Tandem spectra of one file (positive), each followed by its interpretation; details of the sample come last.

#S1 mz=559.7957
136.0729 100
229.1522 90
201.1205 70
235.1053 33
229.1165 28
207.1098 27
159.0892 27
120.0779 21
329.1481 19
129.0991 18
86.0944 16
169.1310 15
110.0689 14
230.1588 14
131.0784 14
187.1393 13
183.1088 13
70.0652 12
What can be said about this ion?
By mass alone: 86.0944 C5H12N+, 70.0652 C4H8N+. Possible markers: 86.0944 (leucine or isoleucine immonium). RT 3.4 min.

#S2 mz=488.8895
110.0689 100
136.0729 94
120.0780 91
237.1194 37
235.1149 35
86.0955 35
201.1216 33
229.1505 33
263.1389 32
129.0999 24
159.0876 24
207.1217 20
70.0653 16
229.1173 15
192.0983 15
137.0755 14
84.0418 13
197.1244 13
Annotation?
By mass alone: 86.0955 C5H12N+, 70.0653 C4H8N+. Possible markers: 86.0955 (leucine or isoleucine immonium), 70.0653 (proline immonium). RT 3.4 min.

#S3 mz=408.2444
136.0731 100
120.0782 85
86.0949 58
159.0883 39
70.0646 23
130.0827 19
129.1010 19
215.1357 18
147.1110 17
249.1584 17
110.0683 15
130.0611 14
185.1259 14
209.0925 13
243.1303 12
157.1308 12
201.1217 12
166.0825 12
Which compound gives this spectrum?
Ion formula probably C21H34N3O5+. RT 3.3 min.
Peak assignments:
70.0646: C4H8N+
86.0949: C5H12N+
147.1110: C6H15N2O2+
157.1308: C8H17N2O+
185.1259: C9H17N2O2+
215.1357: C10H19N2O3+ (C11H15NO2 lost)
243.1303: C11H19N2O4+ (C10H15NO lost)
249.1584: C14H21N2O2+ (C7H13NO3 lost)

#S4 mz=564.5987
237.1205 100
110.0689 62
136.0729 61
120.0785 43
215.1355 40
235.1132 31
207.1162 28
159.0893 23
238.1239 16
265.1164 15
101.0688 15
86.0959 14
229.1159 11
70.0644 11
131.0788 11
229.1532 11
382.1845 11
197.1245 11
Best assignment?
By mass alone: 131.0788 C5H11N2O2+, 101.0688 C4H9N2O+, 86.0959 C5H12N+, 70.0644 C4H8N+. RT 3.5 min.

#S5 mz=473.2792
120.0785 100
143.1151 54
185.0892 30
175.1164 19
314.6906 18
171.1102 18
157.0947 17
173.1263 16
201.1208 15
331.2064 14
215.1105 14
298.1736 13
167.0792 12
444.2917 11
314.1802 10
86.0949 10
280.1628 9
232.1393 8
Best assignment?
Ion C22H41N4O5S+, likely [M+H]+ of C22H40N4O5S; structure open. This scan alone may not settle the call. RT 3.5 min.
Peak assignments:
86.0949: C5H12N+
143.1151: C7H15N2O+
157.0947: C7H13N2O2+
167.0792: C8H11N2O2+
171.1102: C8H15N2O2+
173.1263: C8H17N2O2+
175.1164: C6H15N4O2+
185.0892: C8H13N2O3+
215.1105: C8H15N4O3+
280.1628: C14H22N3O3+ (C8H19NO2S lost)
298.1736: C14H24N3O4+ (C8H17NOS lost)

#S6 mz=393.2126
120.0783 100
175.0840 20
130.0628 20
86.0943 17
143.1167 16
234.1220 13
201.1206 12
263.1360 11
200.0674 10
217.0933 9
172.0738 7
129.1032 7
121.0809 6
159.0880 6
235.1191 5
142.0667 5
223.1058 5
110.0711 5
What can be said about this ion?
Ion C19H29N4O5+, likely [M+H]+ of C19H28N4O5; structure open. RT 3.3 min.
Peak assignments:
86.0943: C5H12N+
110.0711: C5H8N3+
130.0628: C9H8N+
143.1167: C7H15N2O+
172.0738: C11H10NO+
175.0840: C10H11N2O+
217.0933: C12H13N2O2+ (C7H16N2O3 lost)
223.1058: C11H15N2O3+ (C8H14N2O2 lost)
234.1220: C12H16N3O2+ (C7H13NO3 lost)
263.1360: C14H19N2O3+ (C5H10N2O2 lost)
Candidates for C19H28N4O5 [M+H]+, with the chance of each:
Asn-Phe-Leu, CC(C)CC(NC(=O)C(Cc1ccccc1)NC(=O)C(N)CC(N)=O)C(=O)O (0.30)
Asn-Phe-Ile, CCC(C)C(NC(=O)C(Cc1ccccc1)NC(=O)C(N)CC(N)=O)C(=O)O (0.09)
other (0.61)

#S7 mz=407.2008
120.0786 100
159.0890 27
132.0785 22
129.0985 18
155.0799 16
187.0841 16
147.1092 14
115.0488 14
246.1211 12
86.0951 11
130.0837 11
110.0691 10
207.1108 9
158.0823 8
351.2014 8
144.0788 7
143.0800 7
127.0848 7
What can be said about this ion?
By mass alone: 86.0951 C5H12N+. RT 3.5 min.

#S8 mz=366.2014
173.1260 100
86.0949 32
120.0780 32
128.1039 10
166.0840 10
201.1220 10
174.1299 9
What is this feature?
Tentatively Ser-Leu-Phe, CC(C)CC(NC(=O)C(N)CO)C(=O)NC(Cc1ccccc1)C(=O)O or a related isomer (C18H27N3O5, [M+H]+). RT 3.3 min.
Peak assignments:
86.0949: C5H12N+
166.0840: C9H12NO2+
173.1260: C8H17N2O2+ (C10H11NO3 lost)
Candidates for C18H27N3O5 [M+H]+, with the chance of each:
Ser-Leu-Phe, CC(C)CC(NC(=O)C(N)CO)C(=O)NC(Cc1ccccc1)C(=O)O (0.26)
Ser-Ile-Phe, CCC(C)C(NC(=O)C(N)CO)C(=O)NC(Cc1ccccc1)C(=O)O (0.07)
other (0.67)

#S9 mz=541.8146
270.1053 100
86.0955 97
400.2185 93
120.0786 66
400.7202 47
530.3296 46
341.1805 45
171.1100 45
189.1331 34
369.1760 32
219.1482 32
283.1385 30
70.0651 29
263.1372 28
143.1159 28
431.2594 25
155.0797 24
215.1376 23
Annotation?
By mass alone: 86.0955 C5H12N+, 70.0651 C4H8N+. Possible markers: 86.0955 (leucine or isoleucine immonium), 70.0651 (proline immonium). RT 3.5 min.

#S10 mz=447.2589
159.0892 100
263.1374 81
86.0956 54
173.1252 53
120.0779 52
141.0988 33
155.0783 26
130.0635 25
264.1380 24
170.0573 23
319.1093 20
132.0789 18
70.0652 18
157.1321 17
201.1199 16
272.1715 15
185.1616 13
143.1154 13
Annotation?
Ion C23H35N4O5+, likely [M+H]+ of C23H34N4O5; structure open. RT 3.6 min.
Peak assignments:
70.0652: C4H8N+
86.0956: C5H12N+
130.0635: C9H8N+
132.0789: C9H10N+
143.1154: C7H15N2O+
157.1321: C8H17N2O+
159.0892: C10H11N2+
173.1252: C8H17N2O2+
185.1616: C10H21N2O+
263.1374: C14H19N2O3+ (C9H16N2O2 lost)
272.1715: C16H22N3O+ (C7H13NO4 lost)

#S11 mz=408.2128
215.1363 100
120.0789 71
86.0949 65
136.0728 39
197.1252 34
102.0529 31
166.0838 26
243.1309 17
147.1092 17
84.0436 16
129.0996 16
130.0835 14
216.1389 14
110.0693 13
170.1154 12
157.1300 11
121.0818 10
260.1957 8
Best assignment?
Tentatively Glu-Leu-Phe, CC(C)CC(NC(=O)C(N)CCC(=O)O)C(=O)NC(Cc1ccccc1)C(=O)O or a related isomer (C20H29N3O6, [M+H]+). Likely class: Polypeptides. RT 3.3 min.
Peak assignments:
84.0436: C4H6NO+
86.0949: C5H12N+
102.0529: C4H8NO2+
110.0693: C5H8N3+
130.0835: C6H12NO2+
166.0838: C9H12NO2+
170.1154: C9H16NO2+
197.1252: C10H17N2O2+
215.1363: C10H19N2O3+ (C10H11NO3 lost)
243.1309: C11H19N2O4+ (C9H11NO2 lost)
260.1957: C12H26N3O3+ (C8H4O3 lost)
Candidates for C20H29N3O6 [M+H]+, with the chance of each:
Glu-Leu-Phe, CC(C)CC(NC(=O)C(N)CCC(=O)O)C(=O)NC(Cc1ccccc1)C(=O)O (0.57)
Glu-Ile-Phe, CCC(C)C(NC(=O)C(N)CCC(=O)O)C(=O)NC(Cc1ccccc1)C(=O)O (0.09)
other (0.34)

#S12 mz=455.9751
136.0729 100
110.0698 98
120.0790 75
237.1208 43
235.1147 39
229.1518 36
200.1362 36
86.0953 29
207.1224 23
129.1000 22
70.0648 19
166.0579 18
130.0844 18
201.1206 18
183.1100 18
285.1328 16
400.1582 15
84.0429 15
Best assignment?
By mass alone: 86.0953 C5H12N+, 70.0648 C4H8N+. Possible markers: 86.0953 (leucine or isoleucine immonium), 70.0648 (proline immonium). RT 3.3 min.

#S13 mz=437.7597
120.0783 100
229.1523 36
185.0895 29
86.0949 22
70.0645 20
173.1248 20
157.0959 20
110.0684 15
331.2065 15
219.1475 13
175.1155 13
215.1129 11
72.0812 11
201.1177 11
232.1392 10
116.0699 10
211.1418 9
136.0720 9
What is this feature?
By mass alone: 116.0699 C5H10NO2+, 86.0949 C5H12N+, 72.0812 C4H10N+, 70.0645 C4H8N+. Possible markers: 86.0949 (leucine or isoleucine immonium), 70.0645 (proline immonium). RT 3.4 min.

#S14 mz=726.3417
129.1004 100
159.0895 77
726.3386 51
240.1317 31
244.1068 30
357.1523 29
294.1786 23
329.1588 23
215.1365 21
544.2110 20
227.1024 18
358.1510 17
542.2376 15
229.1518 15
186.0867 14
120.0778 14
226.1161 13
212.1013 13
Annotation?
Ion formula probably C33H49N7NaO10+. Another ion of the same compound would help confirm this. RT 3.5 min.
Peak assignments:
159.0895: C10H11N2+
726.3386: precursor

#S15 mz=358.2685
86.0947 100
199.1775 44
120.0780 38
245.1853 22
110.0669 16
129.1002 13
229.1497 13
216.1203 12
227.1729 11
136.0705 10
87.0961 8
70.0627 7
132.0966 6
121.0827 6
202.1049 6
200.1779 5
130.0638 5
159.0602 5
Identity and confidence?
Tentatively Leu-Leu-Ile, CCC(C)C(NC(=O)C(CC(C)C)NC(=O)C(N)CC(C)C)C(=O)O or a related isomer (C18H35N3O4, [M+H]+). RT 3.5 min.
Peak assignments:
86.0947: C5H12N+
130.0638: C9H8N+
199.1775: C11H23N2O+ (C7H13NO3 lost)
202.1049: C9H16NO4+ (C9H20N2 lost)
216.1203: C10H18NO4+ (C8H18N2 lost)
227.1729: C12H23N2O2+ (C6H13NO2 lost)
Candidates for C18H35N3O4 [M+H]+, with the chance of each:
Leu-leu-leu, CC(C)CC(N)C(=O)NC(CC(C)C)C(=O)NC(CC(C)C)C(=O)O (0.13)
Leu-Leu-Ile, CCC(C)C(NC(=O)C(CC(C)C)NC(=O)C(N)CC(C)C)C(=O)O (0.04)
Ile-Ile-Ile, CCC(C)C(N)C(=O)NC(C(=O)NC(C(=O)O)C(C)CC)C(C)CC (0.03)
other (0.80)

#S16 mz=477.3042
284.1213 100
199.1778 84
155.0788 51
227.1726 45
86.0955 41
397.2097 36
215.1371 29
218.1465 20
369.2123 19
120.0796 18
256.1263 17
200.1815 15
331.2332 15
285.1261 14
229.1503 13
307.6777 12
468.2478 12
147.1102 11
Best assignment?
Tentative formulas, best first: C25H41N4O5+ (79% of fragment height). By mass alone: 147.1102 C6H15N2O2+, 86.0955 C5H12N+. Possible markers: 86.0955 (leucine or isoleucine immonium). RT 3.5 min.

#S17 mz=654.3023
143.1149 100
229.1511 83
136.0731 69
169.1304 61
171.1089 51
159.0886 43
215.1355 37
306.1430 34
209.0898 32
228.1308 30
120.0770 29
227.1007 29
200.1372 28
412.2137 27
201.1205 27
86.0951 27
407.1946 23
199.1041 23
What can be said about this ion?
By mass alone: 86.0951 C5H12N+. Possible markers: 86.0951 (leucine or isoleucine immonium). RT 3.4 min.

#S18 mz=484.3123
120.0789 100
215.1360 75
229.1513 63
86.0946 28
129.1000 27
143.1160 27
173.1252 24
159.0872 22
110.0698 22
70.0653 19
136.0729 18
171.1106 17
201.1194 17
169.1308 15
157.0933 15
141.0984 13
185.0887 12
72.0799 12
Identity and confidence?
Ion C23H42N5O6+, likely [M+H]+ of C23H41N5O6; structure open. Likely class: Polypeptides. This scan alone may not settle the call. RT 3.4 min.
Peak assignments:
70.0653: C4H8N+
72.0799: C4H10N+
86.0946: C5H12N+
110.0698: C5H8N3+
143.1160: C7H15N2O+
159.0872: C5H11N4O2+
171.1106: C8H15N2O2+
215.1360: C10H19N2O3+

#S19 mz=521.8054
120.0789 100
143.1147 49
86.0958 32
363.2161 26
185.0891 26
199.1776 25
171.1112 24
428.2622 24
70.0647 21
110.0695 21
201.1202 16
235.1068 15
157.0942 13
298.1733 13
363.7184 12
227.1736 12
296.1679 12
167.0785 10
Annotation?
By mass alone: 86.0958 C5H12N+, 70.0647 C4H8N+. Possible markers: 86.0958 (leucine or isoleucine immonium), 70.0647 (proline immonium). RT 3.6 min.

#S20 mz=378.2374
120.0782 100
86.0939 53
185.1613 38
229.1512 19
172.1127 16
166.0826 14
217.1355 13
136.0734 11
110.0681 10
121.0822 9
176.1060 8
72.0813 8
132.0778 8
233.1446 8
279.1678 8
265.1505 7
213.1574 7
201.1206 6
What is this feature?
Tentatively Val-Ile-Phe, CCC(C)C(NC(=O)C(N)C(C)C)C(=O)NC(Cc1ccccc1)C(=O)O or a related isomer (C20H31N3O4, [M+H]+). RT 3.4 min.

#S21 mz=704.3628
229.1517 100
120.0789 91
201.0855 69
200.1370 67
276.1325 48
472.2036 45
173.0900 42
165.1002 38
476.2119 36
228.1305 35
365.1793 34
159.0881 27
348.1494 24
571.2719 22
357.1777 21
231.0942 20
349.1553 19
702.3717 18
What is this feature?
Ion C33H50N7O10+, likely [M+H]+ of C33H49N7O10; structure open. RT 3.4 min.
Peak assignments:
165.1002: C9H13N2O+
173.0900: C7H13N2O3+
200.1370: C9H18N3O2+
229.1517: C11H21N2O3+
231.0942: C9H15N2O5+
276.1325: C14H18N3O3+
476.2119: C22H30N5O7+

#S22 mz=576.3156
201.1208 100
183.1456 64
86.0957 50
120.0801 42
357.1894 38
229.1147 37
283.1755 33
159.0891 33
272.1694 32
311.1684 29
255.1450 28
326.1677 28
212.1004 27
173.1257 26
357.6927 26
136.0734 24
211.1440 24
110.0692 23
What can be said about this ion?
By mass alone: 86.0957 C5H12N+. Possible markers: 86.0957 (leucine or isoleucine immonium). RT 3.6 min.

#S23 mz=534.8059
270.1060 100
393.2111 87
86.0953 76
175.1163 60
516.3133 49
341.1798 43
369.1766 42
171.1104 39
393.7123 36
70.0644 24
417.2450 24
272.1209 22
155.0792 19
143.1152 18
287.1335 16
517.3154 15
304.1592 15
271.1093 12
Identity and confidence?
By mass alone: 86.0953 C5H12N+, 70.0644 C4H8N+. Possible markers: 86.0953 (leucine or isoleucine immonium), 70.0644 (proline immonium). RT 3.4 min.

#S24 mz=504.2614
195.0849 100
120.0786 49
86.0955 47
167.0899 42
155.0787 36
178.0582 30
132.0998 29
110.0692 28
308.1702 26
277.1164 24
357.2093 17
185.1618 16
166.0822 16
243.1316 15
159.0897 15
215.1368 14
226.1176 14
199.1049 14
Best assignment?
By mass alone: 86.0955 C5H12N+. Possible markers: 86.0955 (leucine or isoleucine immonium). RT 3.5 min.

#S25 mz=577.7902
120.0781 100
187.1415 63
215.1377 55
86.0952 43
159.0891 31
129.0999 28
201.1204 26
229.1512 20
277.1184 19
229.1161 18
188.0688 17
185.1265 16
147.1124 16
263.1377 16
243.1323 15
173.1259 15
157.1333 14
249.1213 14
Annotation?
By mass alone: 157.1333 C8H17N2O+, 86.0952 C5H12N+. Possible markers: 86.0952 (leucine or isoleucine immonium). RT 3.5 min.

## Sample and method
Source: Mus musculus
Acquired on: impact
Study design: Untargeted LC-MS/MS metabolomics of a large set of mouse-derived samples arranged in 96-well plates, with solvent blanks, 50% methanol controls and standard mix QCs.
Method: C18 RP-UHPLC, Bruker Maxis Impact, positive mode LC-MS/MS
Tags: GNPS, Metabolomics, mus musculus
Accession: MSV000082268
